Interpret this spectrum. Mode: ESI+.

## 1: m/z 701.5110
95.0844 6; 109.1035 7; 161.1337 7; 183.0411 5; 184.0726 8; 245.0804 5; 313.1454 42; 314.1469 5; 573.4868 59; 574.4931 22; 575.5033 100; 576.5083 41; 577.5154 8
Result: Ion C39H74O8P+, likely [M+H]+ of C39H73O8P; structure open. Class: Glycerophospholipids. (p = 0.92). Retention time: 11.6 min.
Assigned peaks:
- 183.0411 C5H12O5P+
- 245.0804 C14H13O4+
- 573.4868 C37H65O4+
- 575.5033 C37H67O4+
Structure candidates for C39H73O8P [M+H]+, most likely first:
- 1-palmitoyl-2-linoleoyl-glycero-3-phosphoethanol, CCCCCC=CCC=CCCCCCCCC(=O)OC(COC(=O)CCCCCCCCCCCCCCC)COP(=O)(O)OCC: 0.30
- CCCCCC=CCC=CCCCCCCCC(=O)OCC(COP(=O)(O)OCC)OC(=O)CCCCCCCCCCCCCCC: 0.08
- CCCCCCCC=CCCCCCCCC(=O)OCC(COP(=O)(O)OCC)OC(=O)CCCCCCCC=CCCCCCCC: 0.06
- CCCCCC=CCCCCCCCC(=O)OCC(COP(=O)(O)OCC)OC(=O)CCCCCCCC=CCCCCCCCCC: 0.04
- CCCCCC=CCC=CCCCCCCCCCC(=O)OC(COC(=O)CCCCCCCCCCCCC)COP(=O)(O)OCC: 0.03
- not listed: 0.49

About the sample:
Source: Citrus sinensis
MS platform: maXis 4G
Study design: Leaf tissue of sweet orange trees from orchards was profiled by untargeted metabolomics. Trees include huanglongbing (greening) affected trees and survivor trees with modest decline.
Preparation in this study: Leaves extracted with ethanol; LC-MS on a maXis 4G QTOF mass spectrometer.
Extract: ethanol
Method: maXis 4G LC-MS
Material: leaf
Study: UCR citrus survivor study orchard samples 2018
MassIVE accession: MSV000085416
